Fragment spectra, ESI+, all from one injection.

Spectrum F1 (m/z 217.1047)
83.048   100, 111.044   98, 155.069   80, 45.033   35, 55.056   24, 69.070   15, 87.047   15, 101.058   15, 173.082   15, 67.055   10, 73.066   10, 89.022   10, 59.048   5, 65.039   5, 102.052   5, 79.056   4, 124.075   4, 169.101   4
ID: [M+H]+ of C10H16O5; best candidate, uncertain: Lactone G (AA-DEG), O=C1CCCCC(=O)OCCOCCO1. Estimated probability 0.64.
Ranked candidates: Lactone G (AA-DEG), O=C1CCCCC(=O)OCCOCCO1 as [M+H]+: 0.64; bis(2-hydroxyethyl) hexanedioate, O=C(CCCCC(=O)OCCO)OCCO as [M+H-H2O]+: 0.04; other: 0.32
Fragment ions: m/z 45.033 C2H5O+ (loss of C8H12O4); m/z 55.056 C4H7+ (loss of C6H10O5); m/z 59.048 C3H7O+ (loss of C7H10O4); m/z 65.039 C5H5+ (loss of C5H12O5); m/z 67.055 C5H7+ (loss of C5H10O5); m/z 69.070 C5H9+ (loss of C5H8O5); m/z 73.066 C4H9O+ (loss of C6H8O4); m/z 79.056 C6H7+ (loss of C4H10O5); m/z 83.048 C5H7O+ (loss of C5H10O4); m/z 89.022 C3H5O3+ (loss of C7H12O2); m/z 101.058 C5H9O2+ (loss of C5H8O3); m/z 111.044 C6H7O2+ (loss of C4H10O3); m/z 155.069 C8H11O3+ (loss of C2H6O2); m/z 173.082 C8H13O4+ (loss of C2H4O)

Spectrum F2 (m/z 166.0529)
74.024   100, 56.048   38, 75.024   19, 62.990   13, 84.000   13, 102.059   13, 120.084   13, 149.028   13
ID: Likely Methionine sulfoxide, C[S+]([O-])CCC(N)C(=O)O (C5H11NO3S, [M+H]+). Likely class: Carboxylic acids and derivatives. Estimated probability 0.85.
Ranked candidates for C5H11NO3S [M+H]+: Methionine sulfoxide, C[S+]([O-])CCC(N)C(=O)O: 0.85; other: 0.15
Fragment ions: m/z 56.048 C3H6N+ (loss of C2H6O3S); m/z 62.990 CH3OS+ (loss of C4H9NO2); m/z 74.024 C2H4NO2+ (loss of C3H8OS); m/z 149.028 C5H9O3S+ (loss of NH3)

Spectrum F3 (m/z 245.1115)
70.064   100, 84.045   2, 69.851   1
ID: Composition C10H17N2O5+; not identified further. Likely class: Carboxylic acids and derivatives. Estimated probability 0.96.
Ranked candidates for C10H16N2O5 [M+H]+: Prolylglutamic acid, O=C(O)CCC(NC(=O)C1CCCN1)C(=O)O: 0.12; other: 0.88
Fragment ions: m/z 70.064 C4H8N+ (loss of C6H9NO5)

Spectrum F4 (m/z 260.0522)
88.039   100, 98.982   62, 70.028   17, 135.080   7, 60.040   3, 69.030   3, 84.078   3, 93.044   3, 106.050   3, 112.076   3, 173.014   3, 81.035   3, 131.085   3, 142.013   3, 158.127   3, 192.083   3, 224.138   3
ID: [M+H]+ of C6H14NO8P; best candidate, uncertain: glycero-3-phosphoserine, NC(COP(=O)(O)OCC(O)CO)C(=O)O. Likely class: Glycerophospholipids. Estimated probability 0.61.
Ranked candidates for C6H14NO8P [M+H]+: glycero-3-phosphoserine, NC(COP(=O)(O)OCC(O)CO)C(=O)O: 0.61; NC(COP(=O)(O)OC(CO)CO)C(=O)O: 0.06; other: 0.33
Fragment ions: m/z 70.028 C3H4NO+ (loss of C3H11O7P); m/z 88.039 C3H6NO2+ (loss of C3H9O6P)

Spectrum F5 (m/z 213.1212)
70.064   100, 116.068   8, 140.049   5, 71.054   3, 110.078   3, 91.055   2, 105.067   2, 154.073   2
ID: Ion formula probably C10H17N2O3+. Likely class: Carboxylic acids and derivatives. Estimated probability 0.65.
Ranked candidates for C10H16N2O3 [M+H]+: Pro-Pro, O=C(O)C1CCCN1C(=O)C1CCCN1: 0.17; other: 0.83
Fragment ions: m/z 70.064 C4H8N+ (loss of C6H9NO3)

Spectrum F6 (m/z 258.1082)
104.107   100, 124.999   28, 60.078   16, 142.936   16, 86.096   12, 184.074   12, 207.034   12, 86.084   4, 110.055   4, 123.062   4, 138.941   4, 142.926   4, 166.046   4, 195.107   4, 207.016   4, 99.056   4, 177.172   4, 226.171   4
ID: Composition C10H16N3O5+; not identified further. This ion alone may not settle the call.

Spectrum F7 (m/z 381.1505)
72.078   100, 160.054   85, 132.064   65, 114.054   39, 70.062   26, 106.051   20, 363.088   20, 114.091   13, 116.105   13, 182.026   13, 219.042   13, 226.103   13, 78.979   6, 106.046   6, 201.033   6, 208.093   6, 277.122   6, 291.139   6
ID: Composition C14H25N2O10+; not identified further.

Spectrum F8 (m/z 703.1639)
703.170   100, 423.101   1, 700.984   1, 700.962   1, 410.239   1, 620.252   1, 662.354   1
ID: Ion formula probably C24H40KO21+. This ion alone may not settle the call.

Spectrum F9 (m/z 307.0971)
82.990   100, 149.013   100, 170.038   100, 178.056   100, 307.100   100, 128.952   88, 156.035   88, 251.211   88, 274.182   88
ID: Composition C11H16N4NaO5+; not identified further. This ion alone may not settle the call. Some main peaks are unassigned, so the spectrum may be mixed.

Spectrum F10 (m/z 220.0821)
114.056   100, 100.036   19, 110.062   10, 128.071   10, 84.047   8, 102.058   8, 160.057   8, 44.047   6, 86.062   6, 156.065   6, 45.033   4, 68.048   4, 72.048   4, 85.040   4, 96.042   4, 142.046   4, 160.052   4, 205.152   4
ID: Likely formula C8H13NO6 ([M+H]+, ion C8H14NO6+). Likely class: Carboxylic acids and derivatives. Estimated probability 0.82.
Ranked candidates for C8H13NO6 [M+H]+: CC(=O)NC1C(=O)OC(CO)C(O)C1O: 0.09; 2-(2-carboxypropylamino)butanedioic acid, CC(CNC(CC(=O)O)C(=O)O)C(=O)O: 0.09; other: 0.82
Fragment ions: m/z 45.033 C2H5O+ (loss of C6H9NO5); m/z 68.048 C4H6N+ (loss of C4H8O6); m/z 86.062 C4H8NO+ (loss of C4H6O5); m/z 114.056 C5H8NO2+ (loss of C3H6O4); m/z 128.071 C6H10NO2+ (loss of C2H4O4); m/z 156.065 C7H10NO3+ (loss of CH2O2 + H2O)

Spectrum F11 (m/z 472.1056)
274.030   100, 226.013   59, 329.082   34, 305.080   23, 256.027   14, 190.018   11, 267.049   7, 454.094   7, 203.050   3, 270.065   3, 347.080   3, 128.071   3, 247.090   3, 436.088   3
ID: Likely formula C14H27NO13S ([M+Na]+, ion C14H27NNaO13S+). This ion alone may not settle the call. Estimated probability 0.89.
Fragment ions: m/z 454.094 C14H25NNaO12S+ (loss of H2O)

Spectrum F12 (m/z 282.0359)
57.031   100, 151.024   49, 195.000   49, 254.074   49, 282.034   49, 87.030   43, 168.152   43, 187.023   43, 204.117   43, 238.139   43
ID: Composition C6H14NNaO8P+; not identified further. This ion alone may not settle the call.

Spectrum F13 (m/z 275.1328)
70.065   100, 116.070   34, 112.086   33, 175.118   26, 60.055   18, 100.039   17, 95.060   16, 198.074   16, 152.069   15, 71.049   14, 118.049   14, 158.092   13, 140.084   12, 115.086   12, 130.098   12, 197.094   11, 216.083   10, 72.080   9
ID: [M+H]+ of C10H18N4O5; a weak lead is 5-carbamimidamido-2-(3-carboxypropanoylamino)pentanoic acid, NC(N)=NCCCC(NC(=O)CCC(=O)O)C(=O)O or something close to it. Likely class: Carboxylic acids and derivatives. Estimated probability 0.54.
Ranked candidates for C10H18N4O5 [M+H]+: 5-carbamimidamido-2-(3-carboxypropanoylamino)pentanoic acid, NC(N)=NCCCC(NC(=O)CCC(=O)O)C(=O)O: 0.12; other: 0.88
Fragment ions: m/z 70.065 C4H8N+; m/z 71.049 C4H7O+; m/z 72.080 C4H10N+; m/z 95.060 C5H7N2+ (loss of C5H12N2O5); m/z 100.039 C4H6NO2+ (loss of C6H13N3O3); m/z 112.086 C5H10N3+ (loss of C5H9NO5); m/z 115.086 C5H11N2O+ (loss of C5H8N2O4); m/z 116.070 C5H10NO2+ (loss of C5H9N3O3); m/z 118.049 C4H8NO3+ (loss of C6H11N3O2); m/z 130.098 C5H12N3O+ (loss of C5H7NO4); m/z 158.092 C6H12N3O2+ (loss of C4H7NO3); m/z 175.118 C6H15N4O2+ (loss of C4H4O3); m/z 197.094 C9H13N2O3+ (loss of CH6N2O2)

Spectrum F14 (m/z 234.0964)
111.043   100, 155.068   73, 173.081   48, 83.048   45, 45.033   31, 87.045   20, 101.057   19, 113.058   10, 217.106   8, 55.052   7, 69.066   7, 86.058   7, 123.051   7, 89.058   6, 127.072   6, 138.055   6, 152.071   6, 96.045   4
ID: Ion formula probably C9H16NO6+. Estimated probability 0.88.
Fragment ions: m/z 45.033 C2H5O+ (loss of C7H11NO5); m/z 83.048 C5H7O+ (loss of C4H9NO5); m/z 87.045 C4H7O2+ (loss of C5H9NO4); m/z 89.058 C4H9O2+ (loss of C5H7NO4); m/z 96.045 C5H6NO+ (loss of C4H10O5); m/z 111.043 C6H7O2+ (loss of C3H9NO4); m/z 113.058 C6H9O2+ (loss of C3H7NO4); m/z 138.055 C7H8NO2+ (loss of C2H8O4); m/z 152.071 C8H10NO2+ (loss of CH6O4); m/z 155.068 C8H11O3+ (loss of CH5NO3); m/z 173.081 C8H13O4+ (loss of CH3NO2)

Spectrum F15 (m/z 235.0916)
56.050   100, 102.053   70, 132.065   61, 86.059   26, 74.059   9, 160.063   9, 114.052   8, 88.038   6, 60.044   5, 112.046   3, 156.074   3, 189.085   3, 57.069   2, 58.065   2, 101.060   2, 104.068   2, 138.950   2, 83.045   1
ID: [M+H]+ of C8H14N2O6; best candidate, uncertain: Ethylenediaminetriacetic acid, O=C(O)CNCCN(CC(=O)O)CC(=O)O. Likely class: Carboxylic acids and derivatives. Estimated probability 0.69.
Ranked candidates for C8H14N2O6 [M+H]+: Ethylenediaminetriacetic acid, O=C(O)CNCCN(CC(=O)O)CC(=O)O: 0.69; other: 0.31
Fragment ions: m/z 56.050 C3H6N+ (loss of C5H9NO6); m/z 60.044 C2H6NO+ (loss of C6H9NO5); m/z 74.059 C3H8NO+ (loss of C5H7NO5); m/z 86.059 C4H8NO+ (loss of C4H7NO5); m/z 88.038 C3H6NO2+ (loss of C5H9NO4); m/z 102.053 C4H8NO2+ (loss of C4H7NO4); m/z 132.065 C5H10NO3+ (loss of C3H5NO3)

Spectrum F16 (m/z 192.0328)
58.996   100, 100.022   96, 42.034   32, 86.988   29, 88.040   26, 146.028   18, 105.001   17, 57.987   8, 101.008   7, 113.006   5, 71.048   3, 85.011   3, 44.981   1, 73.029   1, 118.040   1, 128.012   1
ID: [M+H]+ of C6H9NO4S; best candidate, uncertain: 2-methyl-1,3-thiazolidine-2,4-dicarboxylic acid, CC1(C(=O)O)NC(C(=O)O)CS1. Likely class: Carboxylic acids and derivatives. Estimated probability 0.59.
Ranked candidates for C6H9NO4S [M+H]+: 2-methyl-1,3-thiazolidine-2,4-dicarboxylic acid, CC1(C(=O)O)NC(C(=O)O)CS1: 0.59; 2-(carboxymethyl)-1,3-thiazolidine-4-carboxylic acid, O=C(O)CC1NC(C(=O)O)CS1: 0.06; thiomorpholine-3,5-dicarboxylic acid, O=C(O)C1CSCC(C(=O)O)N1: 0.06; thiomorpholine-2,5-dicarboxylic acid, O=C(O)C1CSC(C(=O)O)CN1: 0.05; 2-methyl-1,3-thiazolidine-2,5-dicarboxylic acid, CC1(C(=O)O)NCC(C(=O)O)S1: 0.04; other: 0.20
Fragment ions: m/z 42.034 C2H4N+ (loss of C4H6O4S); m/z 58.996 C2H3S+ (loss of C4H7NO4); m/z 86.988 C3H3OS+ (loss of C3H7NO3); m/z 88.040 C3H6NO2+ (loss of C3H4O2S); m/z 100.022 C4H6NS+ (loss of C2H4O4); m/z 105.001 C3H5O2S+ (loss of C3H5NO2); m/z 113.006 C5H5OS+ (loss of CH5NO3); m/z 146.028 C5H8NO2S+ (loss of CH2O2)

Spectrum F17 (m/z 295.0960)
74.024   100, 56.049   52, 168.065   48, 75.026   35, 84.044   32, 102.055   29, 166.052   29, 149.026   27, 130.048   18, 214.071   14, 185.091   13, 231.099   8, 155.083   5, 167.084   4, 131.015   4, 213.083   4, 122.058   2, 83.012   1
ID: [M+H]+ of C10H18N2O6S; best candidate, uncertain: gamma-Glutamyl-methionine sulfoxide, C[S+]([O-])CCC(NC(=O)CCC(N)C(=O)O)C(=O)O. Likely class: Carboxylic acids and derivatives. Estimated probability 0.55.
Ranked candidates for C10H18N2O6S [M+H]+: gamma-Glutamyl-methionine sulfoxide, C[S+]([O-])CCC(NC(=O)CCC(N)C(=O)O)C(=O)O: 0.55; C[S+]([O-])CCC(NC(=O)C(N)CCC(=O)O)C(=O)O: 0.04; other: 0.41
Fragment ions: m/z 56.049 C3H6N+; m/z 74.024 C2H4NO2+; m/z 84.044 C4H6NO+; m/z 102.055 C4H8NO2+ (loss of C6H11NO4S); m/z 130.048 C5H8NO3+ (loss of C5H11NO3S); m/z 131.015 C5H7O2S+ (loss of C5H12N2O4); m/z 149.026 C5H9O3S+ (loss of C5H10N2O3); m/z 166.052 C5H12NO3S+ (loss of C5H7NO3); m/z 167.084 C5H15N2O2S+ (loss of C5H4O4); m/z 168.065 C8H10NO3+ (loss of C2H9NO3S); m/z 185.091 C8H13N2O3+ (loss of C2H6O3S); m/z 214.071 C9H12NO5+ (loss of CH7NOS); m/z 231.099 C9H15N2O5+ (loss of CH4OS)

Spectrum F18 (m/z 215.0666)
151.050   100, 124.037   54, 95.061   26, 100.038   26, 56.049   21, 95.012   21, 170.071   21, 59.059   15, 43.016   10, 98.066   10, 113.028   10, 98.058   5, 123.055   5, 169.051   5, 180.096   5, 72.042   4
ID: Ion formula probably C8H11N2O5+. Estimated probability 0.73.
Ranked candidates for C8H10N2O5 [M+H]+: Cc1onc(C(=O)O)c1CC(N)C(=O)O: 0.08; Gostatin, NC1CNC(C(=O)O)=C(CC(=O)O)C1=O: 0.05; other: 0.87
Fragment ions: m/z 43.016 C2H3O+ (loss of C6H8N2O4); m/z 56.049 C3H6N+ (loss of C5H5NO5); m/z 59.059 C2H7N2+ (loss of C6H4O5); m/z 95.012 C5H3O2+ (loss of C3H8N2O3); m/z 95.061 C5H7N2+ (loss of C3H4O5); m/z 100.038 C4H6NO2+ (loss of C4H5NO3); m/z 123.055 C6H7N2O+ (loss of C2H4O4); m/z 124.037 C6H6NO2+ (loss of C2H5NO3); m/z 151.050 C7H7N2O2+ (loss of CH2O2 + H2O)

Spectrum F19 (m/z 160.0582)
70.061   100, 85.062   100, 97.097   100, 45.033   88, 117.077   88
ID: Ion formula probably C6H10NO4+. Possibly formed in the source. Some main peaks are unassigned, so the spectrum may be mixed.

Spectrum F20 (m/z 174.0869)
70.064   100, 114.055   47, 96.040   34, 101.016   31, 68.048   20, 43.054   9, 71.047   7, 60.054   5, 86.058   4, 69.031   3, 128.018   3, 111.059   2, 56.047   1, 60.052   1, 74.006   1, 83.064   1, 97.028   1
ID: Likely formula C6H11N3O3 ([M+H]+, ion C6H12N3O3+). Likely class: Carboxylic acids and derivatives. Estimated probability 0.84.
Ranked candidates for C6H11N3O3 [M+H]+: 2-oxoarginine, N=C(N)NCCCC(=O)C(=O)O: 0.48; 5-(hydrazinylmethylideneamino)-2-oxopentanoic acid, NN=CNCCCC(=O)C(=O)O: 0.04; other: 0.48
Fragment ions: m/z 43.054 C3H7+ (loss of C3H5N3O3); m/z 68.048 C4H6N+ (loss of C2H6N2O3); m/z 70.064 C4H8N+ (loss of C2H4N2O3); m/z 114.055 C5H8NO2+ (loss of CH4N2O)

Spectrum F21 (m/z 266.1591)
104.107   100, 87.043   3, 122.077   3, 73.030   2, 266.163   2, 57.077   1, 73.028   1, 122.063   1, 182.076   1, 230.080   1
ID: [M]+ of C11H24NO6; a weak lead is C[N+](C)(C)CCOC1OC(CO)C(O)C(O)C1O or something close to it. Likely class: Organooxygen compounds. Estimated probability 0.51.
Ranked candidates for C11H24NO6 [M]+: C[N+](C)(C)CCOC1OC(CO)C(O)C(O)C1O: 0.51; C[N+](C)(C)CCOCC1OC(O)C(O)C(O)C1O: 0.07; other: 0.42
Fragment ions: m/z 104.107 C5H14NO+ (loss of C6H10O5); m/z 266.163 precursor

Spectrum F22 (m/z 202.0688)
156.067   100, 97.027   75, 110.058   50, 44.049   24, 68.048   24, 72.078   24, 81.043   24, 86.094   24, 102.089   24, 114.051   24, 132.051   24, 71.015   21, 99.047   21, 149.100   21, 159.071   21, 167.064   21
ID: Ion formula probably C8H12NO5+. This ion alone may not settle the call. Estimated probability 0.86.
Fragment ions: m/z 44.049 C2H6N+ (loss of C6H6O5); m/z 68.048 C4H6N+ (loss of C4H6O5); m/z 97.027 C5H5O2+ (loss of C3H7NO3); m/z 110.058 C6H8NO+ (loss of C2H4O4); m/z 156.067 C7H10NO3+ (loss of CH2O2)

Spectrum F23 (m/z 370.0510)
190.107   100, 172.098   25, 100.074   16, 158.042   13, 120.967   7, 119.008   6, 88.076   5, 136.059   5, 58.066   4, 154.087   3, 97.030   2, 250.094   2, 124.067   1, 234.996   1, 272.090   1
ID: Likely adenosine 5'-monophosphate, Nc1ncnc2c1ncn2C1OC(COP(=O)(O)O)C(O)C1O (C10H14N5O7P, [M+Na]+). Likely class: Purine nucleotides. This ion alone may not settle the call. Estimated probability 0.72.
Fragment ions: m/z 58.066 C3H8N+; m/z 88.076 C4H10NO+; m/z 119.008 C2H3N2O4+; m/z 120.967 C2H2O4P+; m/z 172.098 C8H14NO3+ (loss of C2N4NaO4P)

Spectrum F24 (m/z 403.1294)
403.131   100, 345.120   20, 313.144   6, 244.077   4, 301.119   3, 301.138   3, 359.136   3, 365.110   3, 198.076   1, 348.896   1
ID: Composition C14H24N2NaO10+; not identified further.

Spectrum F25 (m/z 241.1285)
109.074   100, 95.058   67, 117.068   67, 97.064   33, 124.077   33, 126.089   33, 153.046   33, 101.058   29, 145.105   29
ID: [M+H]+ of C10H16N4O3; best candidate, uncertain: Anserine, Cn1cncc1CC(NC(=O)CCN)C(=O)O. Estimated probability 0.56.
Ranked candidates for C10H16N4O3 [M+H]+: Anserine, Cn1cncc1CC(NC(=O)CCN)C(=O)O: 0.56; other: 0.44
Fragment ions: m/z 95.058 C5H7N2+ (loss of C5H10N2O3); m/z 97.064 C6H9O+ (loss of C4H8N4O2); m/z 109.074 C6H9N2+ (loss of C4H8N2O3); m/z 124.077 C7H10NO+ (loss of C3H7N3O2)
